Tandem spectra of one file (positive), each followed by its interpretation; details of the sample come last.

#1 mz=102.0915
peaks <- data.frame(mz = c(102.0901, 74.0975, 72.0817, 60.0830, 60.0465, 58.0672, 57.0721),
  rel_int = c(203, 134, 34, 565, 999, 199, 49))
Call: Ion formula probably C5H12NO+. Observed at 12.0 min.

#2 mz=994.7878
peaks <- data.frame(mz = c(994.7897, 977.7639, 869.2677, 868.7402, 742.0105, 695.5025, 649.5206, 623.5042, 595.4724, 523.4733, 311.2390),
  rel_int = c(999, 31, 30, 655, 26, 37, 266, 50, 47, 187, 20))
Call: Ion formula probably C65H104NO6+. Likely class: Glycerolipids. Observed at 10.0 min.
Peak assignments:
  m/z 595.4724 C39H63O4+
  m/z 623.5042 C41H67O4+
  m/z 649.5206 C43H69O4+
  m/z 695.5025 C47H67O4+
  m/z 868.7402 C55H98NO6+ (loss of C10H6)
  m/z 977.7639 C65H101O6+ (loss of NH3)
  m/z 994.7897 precursor

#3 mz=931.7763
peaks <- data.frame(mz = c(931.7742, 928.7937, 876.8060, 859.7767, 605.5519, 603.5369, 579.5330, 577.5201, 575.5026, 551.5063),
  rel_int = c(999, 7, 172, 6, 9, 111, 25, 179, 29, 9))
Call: Ion formula probably C59H104NaO6+. Observed at 10.6 min.
Peak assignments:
  m/z 551.5063 C35H67O4+
  m/z 577.5201 C37H69O4+
  m/z 603.5369 C39H71O4+
  m/z 605.5519 C39H73O4+
  m/z 931.7742 precursor

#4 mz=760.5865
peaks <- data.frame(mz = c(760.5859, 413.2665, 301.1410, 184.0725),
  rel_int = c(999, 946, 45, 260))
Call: Ion C42H83NO8P+, likely [M+H]+ of C42H82NO8P; structure open. Likely class: Glycerophospholipids. Observed at 11.5 min.
Peak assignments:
  m/z 184.0725 C5H15NO4P+
  m/z 301.1410 C11H26O7P+
  m/z 760.5859 precursor

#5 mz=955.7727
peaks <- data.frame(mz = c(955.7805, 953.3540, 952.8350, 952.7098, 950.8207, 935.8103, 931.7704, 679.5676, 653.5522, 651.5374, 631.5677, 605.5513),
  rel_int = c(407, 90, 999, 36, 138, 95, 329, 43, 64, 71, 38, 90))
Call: Ion formula probably C61H104NaO6+. This scan alone may not settle the call. Some main peaks are unassigned, so the spectrum may be mixed. Observed at 10.6 min.

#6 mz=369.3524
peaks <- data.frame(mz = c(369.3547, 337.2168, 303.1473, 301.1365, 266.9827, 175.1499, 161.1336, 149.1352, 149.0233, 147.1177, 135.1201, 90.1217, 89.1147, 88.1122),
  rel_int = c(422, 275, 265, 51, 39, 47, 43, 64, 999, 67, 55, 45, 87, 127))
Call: The ion is C27H45+. This scan alone may not settle the call. Some main peaks are unassigned, so the spectrum may be mixed. Observed at 11.0 min.

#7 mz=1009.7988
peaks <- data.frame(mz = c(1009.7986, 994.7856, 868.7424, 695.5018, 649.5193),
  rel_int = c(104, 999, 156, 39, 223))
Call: Ion formula probably C65H105N2O6+. Another ion of the same compound would help confirm this. Observed at 10.0 min.

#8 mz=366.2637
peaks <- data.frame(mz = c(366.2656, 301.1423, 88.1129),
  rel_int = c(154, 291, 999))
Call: Ion formula probably C21H36NO4+. Observed at 11.3 min.
Peak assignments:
  m/z 88.1129 C5H14N+
  m/z 366.2656 precursor
Possible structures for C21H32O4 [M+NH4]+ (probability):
  CC(=O)C1(O)CCC2C3CCC4CC(O)CCC4(C)C3C(=O)CC21C (28%)
  something else (72%)

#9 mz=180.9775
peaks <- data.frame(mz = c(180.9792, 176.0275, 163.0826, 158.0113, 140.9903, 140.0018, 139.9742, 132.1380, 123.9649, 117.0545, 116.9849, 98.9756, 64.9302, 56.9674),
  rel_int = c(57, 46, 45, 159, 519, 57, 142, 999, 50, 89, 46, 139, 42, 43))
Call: Unknown. Observed at 11.4 min.

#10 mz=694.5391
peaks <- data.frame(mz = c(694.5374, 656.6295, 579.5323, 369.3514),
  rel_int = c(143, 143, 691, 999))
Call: Ion C37H77NO8P+, likely [M+NH4]+ of C37H73O8P; structure open. Likely class: Glycerophospholipids. This scan alone may not settle the call. Observed at 11.1 min.
Peak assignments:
  m/z 369.3514 C27H45+
  m/z 694.5374 precursor

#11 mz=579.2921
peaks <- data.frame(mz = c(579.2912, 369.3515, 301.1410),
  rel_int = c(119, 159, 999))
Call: Ion formula probably C32H44NaO8+. Observed at 11.2 min.
Peak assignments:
  m/z 301.1410 C16H22NaO4+
  m/z 579.2912 precursor

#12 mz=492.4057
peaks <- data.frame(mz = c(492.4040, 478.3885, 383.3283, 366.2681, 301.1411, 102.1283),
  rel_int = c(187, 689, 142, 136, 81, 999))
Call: Ion formula probably C30H54NO4+. Observed at 11.1 min.
Peak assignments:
  m/z 102.1283 C6H16N+
  m/z 478.3885 C29H52NO4+ (loss of CH2)
  m/z 492.4040 precursor

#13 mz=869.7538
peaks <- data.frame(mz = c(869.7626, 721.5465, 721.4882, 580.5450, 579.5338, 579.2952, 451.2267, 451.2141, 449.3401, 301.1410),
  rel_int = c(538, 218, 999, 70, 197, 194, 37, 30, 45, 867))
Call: Ion formula probably C54H102NaO6+. Another ion of the same compound would help confirm this. Observed at 10.7 min.

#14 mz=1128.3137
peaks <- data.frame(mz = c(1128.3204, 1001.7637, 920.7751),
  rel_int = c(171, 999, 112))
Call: Likely siloxane background ion. This scan alone may not settle the call. Observed at 10.1 min.

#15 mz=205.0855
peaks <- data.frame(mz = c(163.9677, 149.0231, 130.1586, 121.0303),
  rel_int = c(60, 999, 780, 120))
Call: Tentatively Monobutyl phthalate, CCCCOC(=O)c1ccccc1C(=O)O (C12H14O4, [M+H-H2O]+). Likely class: Benzene and substituted derivatives. Observed at 11.3 min.
Peak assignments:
  m/z 149.0231 C8H5O3+ (loss of C4H8)
Possible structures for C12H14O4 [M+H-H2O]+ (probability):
  Monobutyl phthalate, CCCCOC(=O)c1ccccc1C(=O)O (52%)
  something else (48%)

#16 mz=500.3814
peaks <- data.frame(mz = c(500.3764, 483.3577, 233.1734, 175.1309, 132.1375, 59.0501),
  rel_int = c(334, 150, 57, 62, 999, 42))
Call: Fragments with one fitting formula: 132.1375 C7H18NO+. Candidate ion formulas, none certain: C28H51N3NaO3+, score 0.28. Observed at 10.8 min.

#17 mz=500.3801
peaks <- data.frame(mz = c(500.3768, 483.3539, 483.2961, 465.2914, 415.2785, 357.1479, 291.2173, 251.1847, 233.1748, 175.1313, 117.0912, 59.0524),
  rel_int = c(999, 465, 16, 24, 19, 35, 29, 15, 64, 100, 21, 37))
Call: Precursor loses NH3 to 483.3539. Observed at 12.1 min.

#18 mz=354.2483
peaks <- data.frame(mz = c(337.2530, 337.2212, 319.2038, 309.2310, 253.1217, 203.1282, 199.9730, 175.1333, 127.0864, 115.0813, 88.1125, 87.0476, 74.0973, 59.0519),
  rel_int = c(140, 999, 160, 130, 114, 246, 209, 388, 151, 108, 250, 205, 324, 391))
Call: Ion formula probably C16H36NO7+. The call may need more than this one scan. Observed at 11.5 min.
Peak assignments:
  m/z 175.1333 C9H19O3+ (loss of C7H17NO4)
  m/z 337.2212 C16H33O7+ (loss of NH3)

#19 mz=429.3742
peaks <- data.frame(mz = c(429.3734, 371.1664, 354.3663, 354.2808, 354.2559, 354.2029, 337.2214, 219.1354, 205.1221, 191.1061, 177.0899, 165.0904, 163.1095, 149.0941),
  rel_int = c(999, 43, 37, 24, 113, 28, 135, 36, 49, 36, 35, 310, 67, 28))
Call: Ion formula probably C29H49O2+. Observed at 11.5 min.

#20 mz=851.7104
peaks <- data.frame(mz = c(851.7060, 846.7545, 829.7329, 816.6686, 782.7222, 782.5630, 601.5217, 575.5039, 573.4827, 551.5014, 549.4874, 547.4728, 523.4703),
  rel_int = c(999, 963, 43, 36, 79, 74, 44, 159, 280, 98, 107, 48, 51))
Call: Ion formula probably C53H96NaO6+. Observed at 10.2 min.

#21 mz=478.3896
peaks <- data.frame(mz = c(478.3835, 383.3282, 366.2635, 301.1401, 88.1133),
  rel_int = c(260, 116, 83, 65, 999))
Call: Ion formula probably C29H52NO4+. This scan alone may not settle the call. Observed at 11.1 min.

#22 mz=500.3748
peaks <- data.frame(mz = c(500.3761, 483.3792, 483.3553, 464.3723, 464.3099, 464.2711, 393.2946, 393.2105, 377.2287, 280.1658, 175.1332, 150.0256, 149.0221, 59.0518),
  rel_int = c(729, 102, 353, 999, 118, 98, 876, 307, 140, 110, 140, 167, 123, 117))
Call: Ion formula probably C31H50NO4+. Observed at 11.2 min.

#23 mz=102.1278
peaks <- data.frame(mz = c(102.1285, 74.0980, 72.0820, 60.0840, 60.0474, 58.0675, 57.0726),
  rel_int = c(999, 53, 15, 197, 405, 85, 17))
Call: Ion formula probably C6H16N+. Observed at 11.3 min.

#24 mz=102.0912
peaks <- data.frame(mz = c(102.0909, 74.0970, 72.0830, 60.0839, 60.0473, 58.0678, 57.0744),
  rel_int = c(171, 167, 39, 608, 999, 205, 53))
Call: Ion formula probably C5H12NO+. Observed at 11.0 min.

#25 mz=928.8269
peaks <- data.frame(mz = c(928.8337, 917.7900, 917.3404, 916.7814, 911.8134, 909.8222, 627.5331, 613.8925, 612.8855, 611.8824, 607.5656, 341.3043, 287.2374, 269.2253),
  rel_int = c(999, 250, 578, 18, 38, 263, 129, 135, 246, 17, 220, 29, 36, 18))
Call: The ion is C59H110NO6+. This scan alone may not settle the call. Observed at 10.8 min.

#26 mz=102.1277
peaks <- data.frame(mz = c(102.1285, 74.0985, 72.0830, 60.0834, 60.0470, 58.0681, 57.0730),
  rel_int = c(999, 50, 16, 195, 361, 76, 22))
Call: Ion formula probably C6H16N+. Observed at 10.6 min.

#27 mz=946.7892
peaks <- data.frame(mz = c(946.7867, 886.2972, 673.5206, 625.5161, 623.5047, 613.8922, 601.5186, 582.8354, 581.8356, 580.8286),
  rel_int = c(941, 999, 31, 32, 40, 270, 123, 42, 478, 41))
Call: The ion is C61H104NO6+. Some main peaks are unassigned, so the spectrum may be mixed. Observed at 10.2 min.

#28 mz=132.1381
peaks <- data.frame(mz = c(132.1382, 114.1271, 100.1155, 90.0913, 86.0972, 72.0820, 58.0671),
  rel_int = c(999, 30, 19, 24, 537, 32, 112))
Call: Ion C7H18NO+, likely [M+H]+ of C7H17NO; structure open. Likely class: Organonitrogen compounds. Observed at 10.7 min.
Peak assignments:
  m/z 86.0972 C5H12N+ (loss of C2H6O)
  m/z 90.0913 C4H12NO+ (loss of C3H6)
  m/z 114.1271 C7H16N+ (loss of H2O)
  m/z 132.1382 precursor
Possible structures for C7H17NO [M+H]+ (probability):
  N-methyl-N-propylpropan-1-amine oxide, CCC[N+](C)([O-])CCC (in silico) (13%)
  something else (87%)

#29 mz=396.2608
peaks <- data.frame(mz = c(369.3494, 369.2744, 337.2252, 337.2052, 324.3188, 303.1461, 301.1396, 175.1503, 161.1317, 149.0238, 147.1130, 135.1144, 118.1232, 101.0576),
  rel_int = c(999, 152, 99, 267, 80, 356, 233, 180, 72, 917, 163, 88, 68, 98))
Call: Fragments with one fitting formula: 161.1317 C12H17+, 118.1232 C6H16NO+. Observed at 11.0 min.

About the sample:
Source: Mus musculus
Material: retinal tissue
Time: 1 year old
Genotype: Abca1/Abcg1 double knockout, cone specific
Dataset: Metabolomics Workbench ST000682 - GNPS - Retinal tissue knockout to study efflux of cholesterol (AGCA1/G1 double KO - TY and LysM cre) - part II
